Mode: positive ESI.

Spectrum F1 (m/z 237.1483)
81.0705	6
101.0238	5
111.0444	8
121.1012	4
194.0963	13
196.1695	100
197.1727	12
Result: Likely formula C14H20O3 ([M+H]+, ion C14H21O3+). Much of the strong signal is not assigned to this ion. It comes off at 479 s.

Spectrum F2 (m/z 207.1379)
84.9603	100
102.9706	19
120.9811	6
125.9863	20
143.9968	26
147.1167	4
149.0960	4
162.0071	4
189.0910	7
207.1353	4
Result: Best ion formula, uncertain: C13H19O2+. This ion alone may not settle the call. Much of the strong signal is not assigned to this ion. It comes off at 456 s.

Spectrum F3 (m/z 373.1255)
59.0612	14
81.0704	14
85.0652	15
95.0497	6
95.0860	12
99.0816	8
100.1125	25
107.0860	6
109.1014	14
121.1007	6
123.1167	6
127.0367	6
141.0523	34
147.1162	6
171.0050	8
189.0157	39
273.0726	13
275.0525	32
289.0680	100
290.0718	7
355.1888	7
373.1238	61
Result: Small ions: 123.1167 C9H15+, 109.1014 C8H13+, 107.0860 C8H11+, 100.1125 C6H14N+, 95.0860 C7H11+, 85.0652 C5H9O+. It comes off at 524 s.

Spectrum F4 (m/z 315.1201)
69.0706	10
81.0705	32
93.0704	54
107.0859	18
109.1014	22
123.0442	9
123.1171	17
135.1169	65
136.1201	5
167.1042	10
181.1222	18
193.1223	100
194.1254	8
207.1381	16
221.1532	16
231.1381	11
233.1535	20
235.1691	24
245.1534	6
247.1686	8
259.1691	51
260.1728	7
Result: Small ions: 135.1169 C10H15+, 123.1171 C9H15+, 123.0442 C7H7O2+, 109.1014 C8H13+, 107.0859 C8H11+, 93.0704 C7H9+. It comes off at 542 s.

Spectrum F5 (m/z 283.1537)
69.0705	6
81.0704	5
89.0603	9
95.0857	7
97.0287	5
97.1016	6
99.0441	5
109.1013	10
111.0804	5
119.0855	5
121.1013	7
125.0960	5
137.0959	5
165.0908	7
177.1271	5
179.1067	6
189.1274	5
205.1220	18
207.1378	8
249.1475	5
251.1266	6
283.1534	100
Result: Likely formula C15H22O5 ([M+H]+, ion C15H23O5+). (p = 0.84). It comes off at 469 s.
Structure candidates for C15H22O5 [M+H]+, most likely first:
7% CC1(C)CC2C(O)C3=C(CC(C)(O)C2C1)C(=O)OC3O
5% COC12OOC(C)(C)C=C1C(=O)C(C)(C)C(=O)C2(C)C
5% artemisinin, CC1CCC2C(C)C(=O)OC3OC4(C)CCC1C32OO4
83% none of these
Annotated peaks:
283.1534: C15H23O5+ precursor
207.1378: C13H19O2+ (C2H4O3 lost)
205.1220: C13H17O2+ (C2H6O3 lost)
189.1274: C13H17O+ (C2H6O4 lost)
179.1067: C11H15O2+
177.1271: C12H17O+
165.0908: C10H13O2+
137.0959: C9H13O+
125.0960: C8H13O+
121.1013: C9H13+
119.0855: C9H11+
111.0804: C7H11O+
109.1013: C8H13+
99.0441: C5H7O2+
97.1016: C7H13+
97.0287: C5H5O2+
95.0857: C7H11+
89.0603: C4H9O2+
81.0704: C6H9+
69.0705: C5H9+

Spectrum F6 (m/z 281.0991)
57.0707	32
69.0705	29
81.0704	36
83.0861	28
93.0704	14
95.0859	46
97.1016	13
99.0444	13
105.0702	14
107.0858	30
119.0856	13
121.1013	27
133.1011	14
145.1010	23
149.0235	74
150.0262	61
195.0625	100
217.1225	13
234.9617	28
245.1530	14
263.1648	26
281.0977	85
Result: Small ions: 121.1013 C9H13+, 119.0856 C9H11+, 107.0858 C8H11+, 105.0702 C8H9+, 99.0444 C5H7O2+, 97.1016 C7H13+, 95.0859 C7H11+, 81.0704 C6H9+. It comes off at 469 s.

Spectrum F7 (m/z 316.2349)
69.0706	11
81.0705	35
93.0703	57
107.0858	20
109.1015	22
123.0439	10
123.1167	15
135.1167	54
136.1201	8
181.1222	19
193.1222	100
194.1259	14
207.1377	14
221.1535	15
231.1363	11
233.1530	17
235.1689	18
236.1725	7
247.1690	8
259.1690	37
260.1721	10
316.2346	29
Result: Likely formula C21H30O2 ([M+H]+, ion C21H31O2+). What was isolated is the M+1 isotope of that ion. (p = 0.83). It comes off at 463 s.

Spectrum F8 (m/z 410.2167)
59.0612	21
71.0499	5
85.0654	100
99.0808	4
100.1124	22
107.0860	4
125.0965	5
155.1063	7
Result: Small ions: 155.1063 C9H15O2+, 125.0965 C8H13O+, 100.1124 C6H14N+. It comes off at 537 s.

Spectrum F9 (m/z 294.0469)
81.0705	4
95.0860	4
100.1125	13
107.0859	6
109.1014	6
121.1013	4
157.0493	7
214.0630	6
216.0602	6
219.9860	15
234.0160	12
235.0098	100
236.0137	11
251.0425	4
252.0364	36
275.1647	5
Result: Best ion formula, uncertain: C12H16Cl2NO3+. What was isolated is the M+2 isotope of that ion. It comes off at 487 s.

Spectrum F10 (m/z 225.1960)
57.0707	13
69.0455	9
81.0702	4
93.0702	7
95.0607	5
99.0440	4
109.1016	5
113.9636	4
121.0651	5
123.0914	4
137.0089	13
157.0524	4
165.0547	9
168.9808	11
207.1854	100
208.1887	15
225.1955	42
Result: Likely formula C13H24N2O ([M+H]+, ion C13H25N2O+). (p = 0.90). It comes off at 464 s.
Structure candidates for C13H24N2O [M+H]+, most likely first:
36% 1-(1H-imidazol-2-yl)decan-1-ol, CCCCCCCCCC(O)c1ncc[nH]1
12% 1-(1H-imidazol-2-yl)decan-2-ol, CCCCCCCCC(O)Cc1ncc[nH]1
4% CCCCCCCCCC(O)c1cnc[nH]1 (in silico)
48% none of these
Annotated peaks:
225.1955: C13H25N2O+ precursor
207.1854: C13H23N2+ (H2O lost)
123.0914: C7H11N2+
121.0651: C8H9O+
109.1016: C8H13+
95.0607: C5H7N2+
93.0702: C7H9+
81.0702: C6H9+
69.0455: C3H5N2+
57.0707: C4H9+

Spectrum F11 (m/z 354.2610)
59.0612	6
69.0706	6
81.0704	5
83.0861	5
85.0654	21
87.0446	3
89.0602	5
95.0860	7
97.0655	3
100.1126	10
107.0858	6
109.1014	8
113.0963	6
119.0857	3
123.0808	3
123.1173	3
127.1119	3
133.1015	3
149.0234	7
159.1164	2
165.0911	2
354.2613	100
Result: Best ion formula, uncertain: C18H37NNaO4+. This ion alone may not settle the call. (p = 0.75). It comes off at 552 s.
Annotated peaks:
354.2613: C18H37NNaO4+ precursor
165.0911: C10H13O2+
159.1164: C12H15+
133.1015: C10H13+
127.1119: C8H15O+
123.1173: C9H15+
123.0808: C8H11O+
119.0857: C9H11+
113.0963: C7H13O+
109.1014: C8H13+
107.0858: C8H11+
100.1126: C6H14N+
97.0655: C6H9O+
95.0860: C7H11+
87.0446: C4H7O2+
85.0654: C5H9O+
83.0861: C6H11+
81.0704: C6H9+
69.0706: C5H9+

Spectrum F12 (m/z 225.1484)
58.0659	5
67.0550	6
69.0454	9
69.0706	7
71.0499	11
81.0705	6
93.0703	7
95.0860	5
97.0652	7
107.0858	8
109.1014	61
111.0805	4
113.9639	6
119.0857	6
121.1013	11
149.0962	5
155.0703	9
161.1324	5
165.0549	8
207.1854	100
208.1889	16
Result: Likely formula C13H20O3 ([M+H]+, ion C13H21O3+). It comes off at 456 s.

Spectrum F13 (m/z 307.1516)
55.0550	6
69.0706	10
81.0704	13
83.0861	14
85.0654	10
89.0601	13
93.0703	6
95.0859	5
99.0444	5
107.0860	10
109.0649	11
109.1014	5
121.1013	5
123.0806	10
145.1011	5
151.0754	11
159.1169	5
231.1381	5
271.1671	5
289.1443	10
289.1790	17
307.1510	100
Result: Small ions: 151.0754 C9H11O2+, 145.1011 C11H13+, 123.0806 C8H11O+, 121.1013 C9H13+, 109.1014 C8H13+, 109.0649 C7H9O+, 107.0860 C8H11+, 99.0444 C5H7O2+, 95.0859 C7H11+, 93.0703 C7H9+, 89.0601 C4H9O2+, 81.0704 C6H9+. It comes off at 505 s.

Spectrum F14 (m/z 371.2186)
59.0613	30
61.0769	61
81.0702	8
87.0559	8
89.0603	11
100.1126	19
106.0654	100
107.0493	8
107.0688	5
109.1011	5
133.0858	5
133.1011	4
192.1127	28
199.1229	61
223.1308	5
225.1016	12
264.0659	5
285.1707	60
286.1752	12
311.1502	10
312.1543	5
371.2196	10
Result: [M+H]+ of C19H26N6O2; best candidate, uncertain: CN(C)NC(=O)Nc1ccc(Cc2ccc(NC(=O)NN(C)C)cc2)cc1. (p = 0.51). It comes off at 530 s.
Structure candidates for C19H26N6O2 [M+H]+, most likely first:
51% CN(C)NC(=O)Nc1ccc(Cc2ccc(NC(=O)NN(C)C)cc2)cc1
5% CN(C)NC(=O)Nc1ccccc1Cc1ccccc1NC(=O)NN(C)C
44% none of these
Annotated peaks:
371.2196: C19H27N6O2+ precursor
311.1502: C17H19N4O2+ (C2H8N2 lost)
285.1707: C16H21N4O+ (C3H6N2O lost)
225.1016: C14H13N2O+
223.1308: C9H15N6O+
199.1229: C13H15N2+
192.1127: C10H14N3O+
133.1011: C10H13+
109.1011: C8H13+
107.0493: C7H7O+
106.0654: C7H8N+
100.1126: C6H14N+
87.0559: C3H7N2O+
81.0702: C6H9+
61.0769: C2H9N2+
59.0613: C2H7N2+

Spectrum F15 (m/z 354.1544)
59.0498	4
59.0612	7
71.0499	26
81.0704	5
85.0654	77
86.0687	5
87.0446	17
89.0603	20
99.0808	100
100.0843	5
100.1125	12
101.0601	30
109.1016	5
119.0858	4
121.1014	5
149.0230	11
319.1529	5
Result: Likely formula C17H20O7 ([M+NH4]+, ion C17H24NO7+). (p = 0.79). It comes off at 489 s.
Annotated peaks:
149.0230: C8H5O3+
121.1014: C9H13+
119.0858: C9H11+
109.1016: C8H13+
101.0601: C5H9O2+
99.0808: C6H11O+
89.0603: C4H9O2+
87.0446: C4H7O2+
85.0654: C5H9O+
81.0704: C6H9+
71.0499: C4H7O+
59.0498: C3H7O+

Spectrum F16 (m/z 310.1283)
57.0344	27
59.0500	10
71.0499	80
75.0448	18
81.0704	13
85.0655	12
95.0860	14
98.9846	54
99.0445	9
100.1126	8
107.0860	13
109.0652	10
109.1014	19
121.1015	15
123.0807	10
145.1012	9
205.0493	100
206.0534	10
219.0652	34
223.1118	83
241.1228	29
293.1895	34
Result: Likely formula C15H16O6 ([M+NH4]+, ion C15H20NO6+). (p = 0.77). It comes off at 458 s.
Annotated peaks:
219.0652: C12H11O4+ (C3H9NO2 lost)
205.0493: C11H9O4+
145.1012: C11H13+
123.0807: C8H11O+
121.1015: C9H13+
109.1014: C8H13+
109.0652: C7H9O+
107.0860: C8H11+
99.0445: C5H7O2+
95.0860: C7H11+
85.0655: C5H9O+
81.0704: C6H9+
75.0448: C3H7O2+
71.0499: C4H7O+
59.0500: C3H7O+
57.0344: C3H5O+

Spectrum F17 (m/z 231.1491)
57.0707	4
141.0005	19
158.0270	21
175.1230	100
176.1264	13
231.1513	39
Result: Best ion formula, uncertain: C14H19N2O+. (p = 0.73). It comes off at 530 s.
Annotated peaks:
231.1513: C14H19N2O+ precursor
175.1230: C11H15N2+ (C3H4O lost)
57.0707: C4H9+

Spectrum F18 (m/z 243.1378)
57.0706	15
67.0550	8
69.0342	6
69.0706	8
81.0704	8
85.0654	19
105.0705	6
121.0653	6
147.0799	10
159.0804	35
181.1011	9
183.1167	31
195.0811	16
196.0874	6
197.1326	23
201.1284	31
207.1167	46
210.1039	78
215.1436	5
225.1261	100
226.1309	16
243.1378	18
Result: Ion formula C16H19O2+; adduct and structure open. (p = 0.99). It comes off at 453 s.
Annotated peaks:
243.1378: C16H19O2+ precursor
215.1436: C15H19O+ (CO lost)
210.1039: C15H14O+•
207.1167: C16H15+ (2 H2O lost)
201.1284: C14H17O+ (C2H2O lost)
197.1326: C15H17+ (CH2O2 lost)
195.0811: C14H11O+ (C2H8O lost)
183.1167: C14H15+ (C2H4O2 lost)
181.1011: C14H13+ (C2H6O2 lost)
159.0804: C11H11O+ (C5H8O lost)
147.0799: C10H11O+ (C6H8O lost)
121.0653: C8H9O+
105.0705: C8H9+
85.0654: C5H9O+
81.0704: C6H9+
69.0706: C5H9+
69.0342: C4H5O+
67.0550: C5H7+
57.0706: C4H9+

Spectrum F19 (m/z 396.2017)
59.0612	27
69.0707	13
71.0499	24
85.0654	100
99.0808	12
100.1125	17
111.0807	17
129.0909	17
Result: Best ion formula, uncertain: C20H30NO7+. (p = 0.64). It comes off at 512 s.
Annotated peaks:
129.0909: C7H13O2+
111.0807: C7H11O+
99.0808: C6H11O+
85.0654: C5H9O+
71.0499: C4H7O+
69.0707: C5H9+

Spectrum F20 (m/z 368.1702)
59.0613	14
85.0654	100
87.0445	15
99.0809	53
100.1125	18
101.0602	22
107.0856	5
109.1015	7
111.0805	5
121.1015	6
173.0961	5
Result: Best ion formula, uncertain: C18H26NO7+. (p = 0.65). It comes off at 510 s.
Annotated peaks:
173.0961: C12H13O+
121.1015: C9H13+
111.0805: C7H11O+
109.1015: C8H13+
107.0856: C8H11+
101.0602: C5H9O2+
99.0809: C6H11O+
87.0445: C4H7O2+
85.0654: C5H9O+

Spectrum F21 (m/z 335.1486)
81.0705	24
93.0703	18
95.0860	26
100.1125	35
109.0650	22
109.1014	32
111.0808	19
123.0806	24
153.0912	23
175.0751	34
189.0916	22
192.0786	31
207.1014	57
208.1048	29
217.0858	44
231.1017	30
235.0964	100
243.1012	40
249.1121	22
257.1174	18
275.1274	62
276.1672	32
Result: Likely formula C18H22O6 ([M+H]+, ion C18H23O6+). (p = 0.85). It comes off at 484 s.
Annotated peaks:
275.1274: C16H19O4+ (C2H4O2 lost)
257.1174: C16H17O3+ (C2H6O3 lost)
249.1121: C14H17O4+ (C4H6O2 lost)
243.1012: C15H15O3+ (C3H8O3 lost)
235.0964: C13H15O4+
231.1017: C14H15O3+
217.0858: C13H13O3+
207.1014: C12H15O3+
192.0786: C11H12O3+•
189.0916: C12H13O2+
175.0751: C11H11O2+
153.0912: C9H13O2+
123.0806: C8H11O+
111.0808: C7H11O+
109.1014: C8H13+
109.0650: C7H9O+
95.0860: C7H11+
93.0703: C7H9+
81.0705: C6H9+

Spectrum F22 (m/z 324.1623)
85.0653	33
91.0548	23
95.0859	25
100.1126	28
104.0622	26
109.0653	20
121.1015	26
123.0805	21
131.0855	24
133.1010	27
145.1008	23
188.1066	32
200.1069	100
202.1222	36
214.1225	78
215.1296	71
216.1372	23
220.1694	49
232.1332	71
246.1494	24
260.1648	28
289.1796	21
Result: Best ion formula, uncertain: C17H26NO3S+. (p = 0.58). It comes off at 514 s.
Annotated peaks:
260.1648: C16H22NO2+ (CH4OS lost)
246.1494: C15H20NO2+ (C2H6OS lost)
232.1332: C14H18NO2+ (C3H8OS lost)
220.1694: C14H22NO+
215.1296: C14H17NO+•
214.1225: C14H16NO+
202.1222: C13H16NO+
200.1069: C13H14NO+
188.1066: C12H14NO+
145.1008: C11H13+
133.1010: C10H13+
131.0855: C10H11+
123.0805: C8H11O+
121.1015: C9H13+
109.0653: C7H9O+
104.0622: C8H8+•
100.1126: C6H14N+
95.0859: C7H11+
91.0548: C7H7+
85.0653: C5H9O+

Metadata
Study organism: Water
Sample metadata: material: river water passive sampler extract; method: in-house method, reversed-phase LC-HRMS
